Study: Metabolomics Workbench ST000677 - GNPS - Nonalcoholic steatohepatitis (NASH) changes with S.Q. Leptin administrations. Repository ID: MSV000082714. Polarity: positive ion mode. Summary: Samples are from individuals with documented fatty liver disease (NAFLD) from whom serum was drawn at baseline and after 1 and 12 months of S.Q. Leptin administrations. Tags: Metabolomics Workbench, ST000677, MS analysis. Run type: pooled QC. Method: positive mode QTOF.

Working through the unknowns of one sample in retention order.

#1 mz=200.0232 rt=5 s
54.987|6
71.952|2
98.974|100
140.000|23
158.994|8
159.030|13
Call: Reads as calcium adduct ion (CaC6H10NO4+). Confidence 0.80.

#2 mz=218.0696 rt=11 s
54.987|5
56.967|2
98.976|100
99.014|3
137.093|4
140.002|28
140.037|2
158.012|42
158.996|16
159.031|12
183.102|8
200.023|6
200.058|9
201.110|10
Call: Reads as calcium adduct ion (CaC7H16NO4+). Confidence 0.62.

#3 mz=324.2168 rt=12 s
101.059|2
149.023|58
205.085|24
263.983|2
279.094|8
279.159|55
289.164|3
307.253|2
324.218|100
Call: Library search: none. Tentative formulas, best first: C18H30NO4+ 0.49. Mass differences fit C2H7N to 279.159.

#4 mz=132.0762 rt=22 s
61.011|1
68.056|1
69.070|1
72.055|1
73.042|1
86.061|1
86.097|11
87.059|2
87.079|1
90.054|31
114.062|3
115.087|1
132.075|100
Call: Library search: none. Formula: undetermined. Small ions: 90.054 C3H8NO2+.

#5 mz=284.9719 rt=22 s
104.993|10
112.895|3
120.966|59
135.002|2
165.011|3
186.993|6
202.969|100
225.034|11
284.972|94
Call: Likely inorganic or metal-containing ion. Confidence 0.80.

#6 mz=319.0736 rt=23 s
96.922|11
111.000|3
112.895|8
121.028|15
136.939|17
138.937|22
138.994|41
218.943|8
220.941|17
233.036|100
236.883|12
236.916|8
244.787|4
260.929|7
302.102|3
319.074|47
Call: [M+H]+ of C17H15ClO4; best candidate, uncertain: Fenofibric acid, CC(C)(Oc1ccc(C(=O)c2ccc(Cl)cc2)cc1)C(=O)O. Confidence 0.69.
Chance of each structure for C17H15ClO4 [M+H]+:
0.69 Fenofibric acid, CC(C)(Oc1ccc(C(=O)c2ccc(Cl)cc2)cc1)C(=O)O
0.31 none of these
Assigned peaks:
121.028 C7H5O2+
138.994 C7H4ClO+
233.036 C13H10ClO2+ (C4H6O2 lost)
319.074 precursor

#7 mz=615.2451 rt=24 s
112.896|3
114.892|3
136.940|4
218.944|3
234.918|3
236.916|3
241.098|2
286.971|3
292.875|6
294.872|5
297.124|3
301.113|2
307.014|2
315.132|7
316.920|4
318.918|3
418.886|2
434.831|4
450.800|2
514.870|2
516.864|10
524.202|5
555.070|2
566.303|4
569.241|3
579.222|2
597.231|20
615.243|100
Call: The ion is C33H35N4O8+. This scan alone may not settle the call.

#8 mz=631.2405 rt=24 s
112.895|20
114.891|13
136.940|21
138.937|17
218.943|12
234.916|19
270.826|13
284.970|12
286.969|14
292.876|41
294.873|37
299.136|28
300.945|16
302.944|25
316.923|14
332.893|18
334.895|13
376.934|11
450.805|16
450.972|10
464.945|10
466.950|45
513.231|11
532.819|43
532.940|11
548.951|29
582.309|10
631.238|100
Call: Tentative composition C33H35N4O9+. This scan alone may not settle the call.

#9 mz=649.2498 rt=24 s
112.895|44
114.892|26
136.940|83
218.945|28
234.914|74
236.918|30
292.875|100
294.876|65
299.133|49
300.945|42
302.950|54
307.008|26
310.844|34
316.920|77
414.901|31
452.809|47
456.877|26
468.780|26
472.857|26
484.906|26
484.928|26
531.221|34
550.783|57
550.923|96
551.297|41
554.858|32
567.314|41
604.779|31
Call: Tentative composition C33H37N4O10+. This scan alone may not settle the call.

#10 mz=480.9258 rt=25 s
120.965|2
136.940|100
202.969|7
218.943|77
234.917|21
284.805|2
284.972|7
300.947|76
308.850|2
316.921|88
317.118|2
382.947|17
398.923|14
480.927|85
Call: Likely inorganic or metal-containing ion. Confidence 0.80.

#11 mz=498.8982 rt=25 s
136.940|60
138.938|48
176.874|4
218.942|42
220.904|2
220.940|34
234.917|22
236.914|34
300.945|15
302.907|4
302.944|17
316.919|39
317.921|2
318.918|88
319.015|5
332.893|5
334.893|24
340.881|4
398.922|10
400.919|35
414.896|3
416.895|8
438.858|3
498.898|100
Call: Likely inorganic or metal-containing ion. Confidence 0.80.

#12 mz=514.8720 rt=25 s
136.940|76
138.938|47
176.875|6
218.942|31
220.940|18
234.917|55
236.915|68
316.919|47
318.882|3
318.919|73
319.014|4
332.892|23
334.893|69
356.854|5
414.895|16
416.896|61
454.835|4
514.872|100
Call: Likely inorganic or metal-containing ion. Confidence 0.80.

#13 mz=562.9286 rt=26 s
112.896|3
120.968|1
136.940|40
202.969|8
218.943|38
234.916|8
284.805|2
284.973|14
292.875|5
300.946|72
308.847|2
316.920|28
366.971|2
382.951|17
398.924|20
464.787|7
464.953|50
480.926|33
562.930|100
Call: Likely inorganic or metal-containing ion. Confidence 0.80.

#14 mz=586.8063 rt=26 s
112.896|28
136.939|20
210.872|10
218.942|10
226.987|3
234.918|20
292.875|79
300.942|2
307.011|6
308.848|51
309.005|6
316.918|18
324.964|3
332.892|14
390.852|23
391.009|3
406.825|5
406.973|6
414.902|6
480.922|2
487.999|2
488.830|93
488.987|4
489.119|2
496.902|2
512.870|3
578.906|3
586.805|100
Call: Likely inorganic or metal-containing ion. Confidence 0.80.

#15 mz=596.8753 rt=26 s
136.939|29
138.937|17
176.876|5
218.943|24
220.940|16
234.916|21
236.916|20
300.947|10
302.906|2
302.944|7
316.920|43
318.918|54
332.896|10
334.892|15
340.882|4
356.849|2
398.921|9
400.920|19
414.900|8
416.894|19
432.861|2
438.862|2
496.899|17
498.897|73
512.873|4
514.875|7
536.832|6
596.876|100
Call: Likely inorganic or metal-containing ion. Confidence 0.80.

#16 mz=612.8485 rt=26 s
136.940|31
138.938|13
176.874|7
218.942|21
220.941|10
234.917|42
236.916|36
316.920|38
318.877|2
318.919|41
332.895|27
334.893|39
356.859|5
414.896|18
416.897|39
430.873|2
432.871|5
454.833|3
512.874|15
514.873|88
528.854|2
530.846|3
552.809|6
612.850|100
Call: Likely inorganic or metal-containing ion. Confidence 0.80.

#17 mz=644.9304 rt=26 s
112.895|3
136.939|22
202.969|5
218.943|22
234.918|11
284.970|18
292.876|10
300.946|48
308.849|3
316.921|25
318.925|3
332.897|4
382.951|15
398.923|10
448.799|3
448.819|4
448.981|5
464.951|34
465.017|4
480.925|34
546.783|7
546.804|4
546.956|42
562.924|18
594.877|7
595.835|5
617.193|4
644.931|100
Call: Likely inorganic or metal-containing ion. Confidence 0.80.

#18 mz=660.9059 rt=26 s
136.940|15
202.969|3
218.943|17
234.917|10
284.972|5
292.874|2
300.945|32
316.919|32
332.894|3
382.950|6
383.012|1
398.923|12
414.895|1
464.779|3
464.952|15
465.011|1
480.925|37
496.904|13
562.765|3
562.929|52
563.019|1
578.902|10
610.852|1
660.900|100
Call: Likely inorganic or metal-containing ion. Confidence 0.80.

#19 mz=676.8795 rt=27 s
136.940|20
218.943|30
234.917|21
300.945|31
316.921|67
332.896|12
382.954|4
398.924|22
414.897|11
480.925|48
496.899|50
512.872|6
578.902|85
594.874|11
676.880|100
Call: Likely inorganic or metal-containing ion. Confidence 0.80.
